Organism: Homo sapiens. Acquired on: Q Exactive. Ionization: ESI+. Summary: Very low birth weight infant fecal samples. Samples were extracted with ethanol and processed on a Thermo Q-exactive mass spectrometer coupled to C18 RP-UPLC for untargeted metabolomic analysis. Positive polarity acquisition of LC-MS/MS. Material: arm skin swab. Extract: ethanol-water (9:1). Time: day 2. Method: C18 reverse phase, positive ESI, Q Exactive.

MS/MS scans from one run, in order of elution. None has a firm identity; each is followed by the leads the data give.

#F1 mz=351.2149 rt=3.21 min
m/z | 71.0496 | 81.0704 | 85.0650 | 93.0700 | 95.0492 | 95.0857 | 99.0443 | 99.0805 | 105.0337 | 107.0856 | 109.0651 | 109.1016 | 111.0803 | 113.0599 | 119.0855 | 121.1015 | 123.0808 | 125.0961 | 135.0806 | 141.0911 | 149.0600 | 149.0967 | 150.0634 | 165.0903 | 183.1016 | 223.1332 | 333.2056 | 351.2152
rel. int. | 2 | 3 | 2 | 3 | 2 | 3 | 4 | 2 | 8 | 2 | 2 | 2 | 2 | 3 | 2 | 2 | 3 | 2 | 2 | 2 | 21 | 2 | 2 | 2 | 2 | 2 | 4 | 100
assignment | C4H7O+ | C6H9+ | C5H9O+ | C7H9+ | C6H7O+ | C7H11+ | C5H7O2+ | C6H11O+ | C7H5O+ | C8H11+ | C7H9O+ | C8H13+ | C7H11O+ | C6H9O2+ | C9H11+ | C9H13+ | C8H11O+ | C8H13O+ | C9H11O+ | C8H13O2+ | C9H9O2+ | C10H13O+ | - | C10H13O2+ (C10H18O3 lost) | C10H15O3+ (C10H16O2 lost) | C13H19O3+ (C7H12O2 lost) | C20H29O4+ (H2O lost) | C20H31O5+ (precursor)
Which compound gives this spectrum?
Likely formula C20H30O5 ([M+H]+, ion C20H31O5+). A better scan would help confirm this.

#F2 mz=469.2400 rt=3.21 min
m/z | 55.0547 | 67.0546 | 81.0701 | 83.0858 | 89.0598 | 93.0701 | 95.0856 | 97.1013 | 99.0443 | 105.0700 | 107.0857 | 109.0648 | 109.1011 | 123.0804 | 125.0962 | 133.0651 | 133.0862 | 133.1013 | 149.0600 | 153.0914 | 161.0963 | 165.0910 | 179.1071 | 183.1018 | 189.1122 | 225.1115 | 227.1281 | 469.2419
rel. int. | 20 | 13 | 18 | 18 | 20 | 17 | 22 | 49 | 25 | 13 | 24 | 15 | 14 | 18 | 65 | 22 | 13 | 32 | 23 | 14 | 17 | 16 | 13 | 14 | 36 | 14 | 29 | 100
assignment | C4H7+ | C5H7+ | C6H9+ | C6H11+ | C4H9O2+ | C7H9+ | C7H11+ | C7H13+ | C5H7O2+ | C8H9+ | C8H11+ | C7H9O+ | C8H13+ | C8H11O+ | C8H13O+ | C9H9O+ | C6H13O3+ | C10H13+ | C9H9O2+ | C9H13O2+ | C11H13O+ | C10H13O2+ | C11H15O2+ | C10H15O3+ | C9H17O4+ | C12H17O4+ | C12H19O4+ | C22H38NaO9+ (precursor)
What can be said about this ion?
Likely formula C22H38O9 ([M+Na]+, ion C22H38NaO9+). A better scan would help confirm this.

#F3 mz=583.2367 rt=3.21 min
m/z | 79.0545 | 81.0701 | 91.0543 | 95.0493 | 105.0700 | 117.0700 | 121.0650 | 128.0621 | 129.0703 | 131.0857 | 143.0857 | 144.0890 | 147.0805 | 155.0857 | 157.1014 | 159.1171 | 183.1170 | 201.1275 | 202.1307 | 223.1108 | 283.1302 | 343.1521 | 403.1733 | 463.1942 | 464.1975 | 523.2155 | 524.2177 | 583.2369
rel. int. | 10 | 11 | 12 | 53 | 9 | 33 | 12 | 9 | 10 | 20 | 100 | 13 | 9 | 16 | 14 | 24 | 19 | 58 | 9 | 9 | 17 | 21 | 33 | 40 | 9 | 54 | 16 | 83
assignment | C6H7+ | C6H9+ | C7H7+ | C6H7O+ | C8H9+ | C9H9+ | C8H9O+ | - | C10H9+ | C10H11+ | C11H11+ | - | C10H11O+ | C12H11+ | C12H13+ | C12H15+ | C14H15+ | C14H17O+ | - | - | C16H20NaO3+ | C18H24NaO5+ | C20H28NaO7+ (C6H12O6 lost) | - | - | C24H36NaO11+ (C2H4O2 lost) | - | C26H40NaO13+ (precursor)
Which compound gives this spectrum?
Tentative composition C26H40NaO13+.

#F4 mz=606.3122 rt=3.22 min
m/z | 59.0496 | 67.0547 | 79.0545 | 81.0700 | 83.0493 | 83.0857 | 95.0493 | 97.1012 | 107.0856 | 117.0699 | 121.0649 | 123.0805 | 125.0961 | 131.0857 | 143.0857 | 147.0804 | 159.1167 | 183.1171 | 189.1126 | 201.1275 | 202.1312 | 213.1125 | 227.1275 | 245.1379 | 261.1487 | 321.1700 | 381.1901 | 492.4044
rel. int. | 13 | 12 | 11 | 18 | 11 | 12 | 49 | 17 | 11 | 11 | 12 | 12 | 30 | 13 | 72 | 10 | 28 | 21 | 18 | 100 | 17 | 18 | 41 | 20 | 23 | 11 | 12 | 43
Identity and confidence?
Fragments with one fitting formula: 159.1167 C12H15+, 143.0857 C11H11+, 131.0857 C10H11+, 117.0699 C9H9+, 107.0856 C8H11+, 97.1012 C7H13+, 83.0857 C6H11+, 81.0700 C6H9+, 79.0545 C6H7+, 67.0547 C5H7+, 59.0496 C3H7O+. Formula candidates: C28H48NO13+ (90% of fragment height).

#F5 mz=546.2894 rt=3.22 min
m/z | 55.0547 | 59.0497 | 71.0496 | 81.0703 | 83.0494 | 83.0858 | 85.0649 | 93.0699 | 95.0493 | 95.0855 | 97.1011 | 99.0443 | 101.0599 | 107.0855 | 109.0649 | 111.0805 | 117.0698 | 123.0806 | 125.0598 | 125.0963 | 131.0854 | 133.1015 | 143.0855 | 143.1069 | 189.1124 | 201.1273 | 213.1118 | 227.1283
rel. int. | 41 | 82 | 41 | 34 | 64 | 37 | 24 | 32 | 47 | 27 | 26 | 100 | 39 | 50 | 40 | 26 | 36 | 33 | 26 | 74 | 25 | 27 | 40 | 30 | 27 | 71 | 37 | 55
assignment | C4H7+ | C3H7O+ | C4H7O+ | C6H9+ | C5H7O+ | C6H11+ | C5H9O+ | C7H9+ | C6H7O+ | C7H11+ | C7H13+ | C5H7O2+ | C5H9O2+ | C8H11+ | C7H9O+ | C7H11O+ | C9H9+ | C8H11O+ | C7H9O2+ | C8H13O+ | C10H11+ | C10H13+ | C11H11+ | C8H15O2+ | C9H17O4+ | C14H17O+ | C11H17O4+ | C12H19O4+
Best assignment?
Tentative composition C24H45NNaO11+. Another ion of the same compound would help confirm this.

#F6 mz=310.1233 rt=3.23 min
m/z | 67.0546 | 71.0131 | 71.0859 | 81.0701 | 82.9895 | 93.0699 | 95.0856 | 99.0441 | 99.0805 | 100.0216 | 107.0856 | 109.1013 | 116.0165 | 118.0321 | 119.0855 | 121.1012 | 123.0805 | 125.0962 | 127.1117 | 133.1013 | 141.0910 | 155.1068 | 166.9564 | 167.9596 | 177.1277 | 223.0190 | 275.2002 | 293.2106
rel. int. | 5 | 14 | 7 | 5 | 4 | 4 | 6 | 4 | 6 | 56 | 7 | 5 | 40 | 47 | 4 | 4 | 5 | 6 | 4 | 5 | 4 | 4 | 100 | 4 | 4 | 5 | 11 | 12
assignment | C5H7+ | - | C5H11+ | C6H9+ | - | C7H9+ | C7H11+ | - | C6H11O+ | C4H6NS+ | C8H11+ | C8H13+ | C4H6NOS+ (C8H19O3P lost) | C4H8NOS+ (C8H17O3P lost) | C9H11+ (C3H14NO4PS lost) | C9H13+ (C3H12NO4PS lost) | C8H11O+ (C4H14NO3PS lost) | C8H13O+ (C4H12NO3PS lost) | C8H15O+ (C4H10NO3PS lost) | C10H13+ (C2H12NO4PS lost) | - | - | C3H4O4PS+ (C9H21N lost) | - | - | C7H12O4PS+ (C5H13N lost) | - | -
Identity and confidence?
Likely formula C12H24NO4PS ([M+H]+, ion C12H25NO4PS+). A better scan would help confirm this.

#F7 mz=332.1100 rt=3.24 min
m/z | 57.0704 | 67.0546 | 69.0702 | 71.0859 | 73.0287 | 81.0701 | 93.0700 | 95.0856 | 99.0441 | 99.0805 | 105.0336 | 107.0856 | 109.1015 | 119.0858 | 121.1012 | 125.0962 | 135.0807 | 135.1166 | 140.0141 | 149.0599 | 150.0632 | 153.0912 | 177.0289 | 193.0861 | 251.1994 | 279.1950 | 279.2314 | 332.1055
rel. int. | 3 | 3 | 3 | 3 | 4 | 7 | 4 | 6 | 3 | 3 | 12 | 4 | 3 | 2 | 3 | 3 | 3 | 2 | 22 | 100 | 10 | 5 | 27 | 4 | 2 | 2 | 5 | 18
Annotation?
Fragments with one fitting formula: 95.0856 C7H11+, 81.0701 C6H9+.

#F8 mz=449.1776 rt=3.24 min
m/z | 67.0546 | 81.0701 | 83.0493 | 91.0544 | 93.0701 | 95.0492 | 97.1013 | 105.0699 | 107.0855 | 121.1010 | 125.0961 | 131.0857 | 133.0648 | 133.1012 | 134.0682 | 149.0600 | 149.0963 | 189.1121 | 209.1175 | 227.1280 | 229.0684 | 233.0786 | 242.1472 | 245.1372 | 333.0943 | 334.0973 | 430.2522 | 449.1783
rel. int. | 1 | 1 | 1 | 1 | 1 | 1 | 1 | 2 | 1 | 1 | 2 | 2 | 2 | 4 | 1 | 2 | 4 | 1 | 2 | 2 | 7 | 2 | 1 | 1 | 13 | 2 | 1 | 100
assignment | C5H7+ | C6H9+ | C5H7O+ | C7H7+ | C7H9+ | C6H7O+ | C7H13+ | C8H9+ | C8H11+ | C9H13+ | C8H13O+ | C10H11+ | C9H9O+ | C10H13+ | - | C9H9O2+ | C10H13O+ | C9H17O4+ | C12H17O3+ | C12H19O4+ | C8H14NaO6+ | C11H14NaO4+ | - | - | C15H18NaO7+ (C6H12O2 lost) | - | - | C21H30NaO9+ (precursor)
Annotation?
Tentative composition C21H30NaO9+. Another ion of the same compound would help confirm this.

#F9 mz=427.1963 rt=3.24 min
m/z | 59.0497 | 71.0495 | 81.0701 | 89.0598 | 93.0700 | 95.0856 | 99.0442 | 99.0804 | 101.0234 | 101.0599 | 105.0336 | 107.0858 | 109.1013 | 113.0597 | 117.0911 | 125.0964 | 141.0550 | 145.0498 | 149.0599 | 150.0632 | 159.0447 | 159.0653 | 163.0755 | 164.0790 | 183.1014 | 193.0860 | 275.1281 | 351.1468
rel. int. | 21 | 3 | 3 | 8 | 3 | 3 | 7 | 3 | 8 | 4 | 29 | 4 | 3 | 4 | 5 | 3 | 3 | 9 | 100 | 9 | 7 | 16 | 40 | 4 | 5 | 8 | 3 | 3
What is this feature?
Formula candidates: C21H31O9+ (92% of fragment height). If right, neutral C21H30O9, [M+H]+. Under C21H31O9+: fragment formulas: 193.0860 C11H13O3+, 183.1014 C10H15O3+, 163.0755 C10H11O2+, 159.0653 C7H11O4+, 159.0447 C10H7O2+, 149.0599 C9H9O2+, 145.0498 C6H9O4+, 117.0911 C6H13O2+, 113.0597 C6H9O2+, 105.0336 C7H5O+, 101.0234 C4H5O3+, 99.0442 C5H7O2+, 89.0598 C4H9O2+, 59.0497 C3H7O+.

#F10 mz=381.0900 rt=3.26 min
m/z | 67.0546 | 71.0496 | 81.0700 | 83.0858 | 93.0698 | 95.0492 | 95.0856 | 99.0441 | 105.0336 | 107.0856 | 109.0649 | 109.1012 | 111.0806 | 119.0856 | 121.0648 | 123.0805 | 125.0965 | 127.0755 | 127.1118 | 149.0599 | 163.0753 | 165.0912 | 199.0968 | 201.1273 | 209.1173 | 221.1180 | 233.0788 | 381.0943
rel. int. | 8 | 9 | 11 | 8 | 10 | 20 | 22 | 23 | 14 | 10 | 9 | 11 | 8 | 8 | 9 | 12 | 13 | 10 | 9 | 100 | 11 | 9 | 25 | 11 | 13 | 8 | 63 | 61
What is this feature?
Fragments with one fitting formula: 125.0965 C8H13O+, 119.0856 C9H11+, 109.1012 C8H13+, 107.0856 C8H11+, 95.0856 C7H11+, 93.0698 C7H9+, 83.0858 C6H11+, 81.0700 C6H9+, 71.0496 C4H7O+, 67.0546 C5H7+.

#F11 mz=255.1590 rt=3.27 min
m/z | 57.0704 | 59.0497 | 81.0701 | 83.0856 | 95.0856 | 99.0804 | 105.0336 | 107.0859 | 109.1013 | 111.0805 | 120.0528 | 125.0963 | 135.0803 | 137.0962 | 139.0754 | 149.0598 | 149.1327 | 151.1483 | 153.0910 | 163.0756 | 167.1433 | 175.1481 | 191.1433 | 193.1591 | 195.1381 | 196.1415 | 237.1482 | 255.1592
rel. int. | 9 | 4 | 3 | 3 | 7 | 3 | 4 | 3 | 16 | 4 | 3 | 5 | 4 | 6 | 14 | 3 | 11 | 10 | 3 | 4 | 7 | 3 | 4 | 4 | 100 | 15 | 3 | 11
assignment | C4H9+ (C10H14O4 lost) | - | - | - | C7H11+ (C7H12O4 lost) | - | - | - | C8H13+ (C6H10O4 lost) | - | - | C8H13O+ (C6H10O3 lost) | - | C9H13O+ (C5H10O3 lost) | C8H11O2+ (C6H12O2 lost) | - | C11H17+ (C3H6O4 lost) | C11H19+ (C3H4O4 lost) | - | - | C11H19O+ (C3H4O3 lost) | - | - | C13H21O+ (CH2O3 lost) | C12H19O2+ (C2H4O2 lost) | - | - | C14H23O4+ (precursor)
What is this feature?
Likely formula C14H22O4 ([M+H]+, ion C14H23O4+).

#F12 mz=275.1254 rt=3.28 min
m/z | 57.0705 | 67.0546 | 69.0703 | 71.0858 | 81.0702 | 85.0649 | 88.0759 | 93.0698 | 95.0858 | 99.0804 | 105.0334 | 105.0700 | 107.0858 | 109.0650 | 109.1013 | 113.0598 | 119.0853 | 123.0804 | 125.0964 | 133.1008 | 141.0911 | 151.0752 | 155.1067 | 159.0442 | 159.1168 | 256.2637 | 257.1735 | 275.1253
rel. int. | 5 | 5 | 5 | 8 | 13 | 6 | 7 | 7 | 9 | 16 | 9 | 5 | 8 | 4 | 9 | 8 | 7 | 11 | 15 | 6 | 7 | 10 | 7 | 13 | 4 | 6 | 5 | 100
assignment | C4H9+ | C5H7+ | C5H9+ | C5H11+ | C6H9+ (C8H11NaO4 lost) | C5H9O+ (C9H11NaO3 lost) | - | C7H9+ (C7H11NaO4 lost) | C7H11+ (C7H9NaO4 lost) | C6H11O+ (C8H9NaO3 lost) | C7H5O+ (C7H15NaO3 lost) | C8H9+ (C6H11NaO4 lost) | C8H11+ (C6H9NaO4 lost) | C7H9O+ (C7H11NaO3 lost) | C8H13+ (C6H7NaO4 lost) | C6H9O2+ (C8H11NaO2 lost) | C9H11+ (C5H9NaO4 lost) | C8H11O+ (C6H9NaO3 lost) | C8H13O+ (C6H7NaO3 lost) | C10H13+ (C4H7NaO4 lost) | C8H13O2+ (C6H7NaO2 lost) | C9H11O2+ (C5H9NaO2 lost) | C9H15O2+ (C5H5NaO2 lost) | - | C12H15+ (C2H5NaO4 lost) | - | - | C14H20NaO4+ (precursor)
What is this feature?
Likely formula C14H20O4 ([M+Na]+, ion C14H20NaO4+).

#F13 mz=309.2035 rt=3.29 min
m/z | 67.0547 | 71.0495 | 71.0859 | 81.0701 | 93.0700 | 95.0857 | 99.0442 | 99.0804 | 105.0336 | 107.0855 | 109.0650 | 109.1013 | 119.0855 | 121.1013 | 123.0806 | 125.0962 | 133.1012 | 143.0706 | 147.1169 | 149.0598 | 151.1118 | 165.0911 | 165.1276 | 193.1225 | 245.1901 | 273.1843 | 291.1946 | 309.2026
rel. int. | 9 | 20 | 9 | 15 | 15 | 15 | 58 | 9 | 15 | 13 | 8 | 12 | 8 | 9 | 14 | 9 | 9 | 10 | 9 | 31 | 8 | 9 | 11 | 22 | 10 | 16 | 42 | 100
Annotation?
Fragments with one fitting formula: 143.0706 C7H11O3+, 109.1013 C8H13+, 107.0855 C8H11+, 95.0857 C7H11+, 93.0700 C7H9+, 81.0701 C6H9+, 71.0859 C5H11+, 71.0495 C4H7O+, 67.0547 C5H7+. Formula candidates: C16H30NaO4+ (90% of fragment height).

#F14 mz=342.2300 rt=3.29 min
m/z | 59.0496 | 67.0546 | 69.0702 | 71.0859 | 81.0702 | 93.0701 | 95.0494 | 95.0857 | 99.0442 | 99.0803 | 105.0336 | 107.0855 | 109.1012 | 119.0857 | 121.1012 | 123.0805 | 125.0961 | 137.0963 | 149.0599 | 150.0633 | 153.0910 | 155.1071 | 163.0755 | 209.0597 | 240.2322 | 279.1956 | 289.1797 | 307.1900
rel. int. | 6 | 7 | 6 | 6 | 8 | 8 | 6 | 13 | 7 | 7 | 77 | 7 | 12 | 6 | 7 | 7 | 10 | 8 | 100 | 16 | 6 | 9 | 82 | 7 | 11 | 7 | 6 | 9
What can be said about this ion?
Fragments with one fitting formula: 155.1071 C9H15O2+, 121.1012 C9H13+, 119.0857 C9H11+, 109.1012 C8H13+, 107.0855 C8H11+, 95.0857 C7H11+, 93.0701 C7H9+, 81.0702 C6H9+, 71.0859 C5H11+, 69.0702 C5H9+, 67.0546 C5H7+, 59.0496 C3H7O+.

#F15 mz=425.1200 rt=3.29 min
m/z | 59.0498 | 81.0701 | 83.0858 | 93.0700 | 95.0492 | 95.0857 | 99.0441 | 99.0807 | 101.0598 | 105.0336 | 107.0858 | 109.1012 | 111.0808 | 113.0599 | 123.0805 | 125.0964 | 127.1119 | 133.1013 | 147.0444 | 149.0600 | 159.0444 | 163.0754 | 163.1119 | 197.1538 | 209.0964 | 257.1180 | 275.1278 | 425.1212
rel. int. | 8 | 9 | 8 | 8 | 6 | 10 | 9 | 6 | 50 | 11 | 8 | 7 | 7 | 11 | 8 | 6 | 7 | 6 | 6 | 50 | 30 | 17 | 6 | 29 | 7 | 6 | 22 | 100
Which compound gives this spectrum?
Fragments with one fitting formula: 133.1013 C10H13+, 125.0964 C8H13O+, 111.0808 C7H11O+, 109.1012 C8H13+, 107.0858 C8H11+, 95.0857 C7H11+, 93.0700 C7H9+, 83.0858 C6H11+, 81.0701 C6H9+, 59.0498 C3H7O+. Formula candidates: C18H21N2O10+ (100% of fragment height).

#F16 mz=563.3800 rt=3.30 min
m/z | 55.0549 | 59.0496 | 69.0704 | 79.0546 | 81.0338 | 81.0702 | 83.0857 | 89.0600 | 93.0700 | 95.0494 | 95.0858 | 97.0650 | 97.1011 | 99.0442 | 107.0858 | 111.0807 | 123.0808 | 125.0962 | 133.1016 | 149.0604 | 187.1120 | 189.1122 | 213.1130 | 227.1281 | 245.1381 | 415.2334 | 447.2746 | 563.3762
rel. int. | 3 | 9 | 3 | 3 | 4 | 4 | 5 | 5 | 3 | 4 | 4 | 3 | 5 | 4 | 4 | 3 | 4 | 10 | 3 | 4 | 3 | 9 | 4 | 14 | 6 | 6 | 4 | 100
assignment | C4H7+ | C3H7O+ | C5H9+ | C6H7+ | C5H5O+ | C6H9+ | C6H11+ | C4H9O2+ | C7H9+ | C6H7O+ | C7H11+ | C6H9O+ | C7H13+ | C5H7O2+ | C8H11+ | C7H11O+ | C8H11O+ | C8H13O+ | C10H13+ | C9H9O2+ | C13H15O+ | C9H17O4+ | C11H17O4+ | C12H19O4+ | C12H21O5+ | - | - | C27H56NaO10+ (precursor)
Best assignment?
Tentatively PPG (9), CC(O)COC(C)COC(C)COC(C)COC(C)COC(C)COC(C)COC(C)COC(C)CO (C27H56O10, [M+Na]+). Another ion of the same compound would help confirm this.

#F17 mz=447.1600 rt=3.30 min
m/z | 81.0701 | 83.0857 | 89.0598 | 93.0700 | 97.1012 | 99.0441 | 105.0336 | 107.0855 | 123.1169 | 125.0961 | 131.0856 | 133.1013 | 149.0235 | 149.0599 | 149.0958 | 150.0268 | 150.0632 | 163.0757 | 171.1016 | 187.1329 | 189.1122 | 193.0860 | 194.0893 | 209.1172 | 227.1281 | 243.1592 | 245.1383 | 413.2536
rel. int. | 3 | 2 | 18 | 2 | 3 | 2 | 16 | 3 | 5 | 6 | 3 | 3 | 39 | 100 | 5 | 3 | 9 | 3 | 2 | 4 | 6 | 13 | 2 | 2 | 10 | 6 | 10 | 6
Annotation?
Fragments with one fitting formula: 89.0598 C4H9O2+. Commonly read as 89.0598 (polyethylene glycol unit), though other structures fit. Formula candidates: C18H27N2O11+ (96% of fragment height).

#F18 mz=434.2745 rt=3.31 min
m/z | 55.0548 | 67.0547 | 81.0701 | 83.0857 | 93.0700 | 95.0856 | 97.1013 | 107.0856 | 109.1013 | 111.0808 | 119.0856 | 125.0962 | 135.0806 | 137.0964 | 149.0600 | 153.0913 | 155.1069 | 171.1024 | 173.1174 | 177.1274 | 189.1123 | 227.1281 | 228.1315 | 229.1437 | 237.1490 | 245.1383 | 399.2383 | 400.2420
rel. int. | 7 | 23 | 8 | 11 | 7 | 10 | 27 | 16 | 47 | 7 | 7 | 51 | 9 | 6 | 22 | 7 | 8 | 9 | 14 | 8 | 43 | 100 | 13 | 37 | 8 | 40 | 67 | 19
assignment | C4H7+ | C5H7+ | C6H9+ | C6H11+ | C7H9+ | C7H11+ | C7H13+ | C8H11+ | C8H13+ | C7H11O+ | C9H11+ | C8H13O+ | C9H11O+ | C9H13O+ | C9H9O2+ | C9H13O2+ | C9H15O2+ | C9H15O3+ | C9H17O3+ | C12H17O+ | C9H17O4+ | C12H19O4+ | - | C12H21O4+ | C14H21O3+ (C7H19NO5 lost) | C12H21O5+ (C9H19NO3 lost) | C21H35O7+ (H2O + NH3 lost) | -
Best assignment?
Likely formula C21H36O8 ([M+NH4]+, ion C21H40NO8+).

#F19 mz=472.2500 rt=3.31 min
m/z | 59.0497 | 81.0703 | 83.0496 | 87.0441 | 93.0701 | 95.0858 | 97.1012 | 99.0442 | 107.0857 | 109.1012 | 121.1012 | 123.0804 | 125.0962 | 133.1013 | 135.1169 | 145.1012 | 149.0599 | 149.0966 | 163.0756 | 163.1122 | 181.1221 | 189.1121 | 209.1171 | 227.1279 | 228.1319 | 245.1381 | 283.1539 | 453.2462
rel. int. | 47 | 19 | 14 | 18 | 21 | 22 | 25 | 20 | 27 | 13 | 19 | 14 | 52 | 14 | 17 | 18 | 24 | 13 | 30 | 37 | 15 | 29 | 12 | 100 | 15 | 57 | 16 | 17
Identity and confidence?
Fragments with one fitting formula: 163.1122 C11H15O+, 149.0966 C10H13O+, 145.1012 C11H13+, 135.1169 C10H15+, 133.1013 C10H13+, 121.1012 C9H13+, 109.1012 C8H13+, 107.0857 C8H11+, 97.1012 C7H13+, 95.0858 C7H11+, 93.0701 C7H9+, 87.0441 C4H7O2+, 83.0496 C5H7O+, 81.0703 C6H9+, 59.0497 C3H7O+.
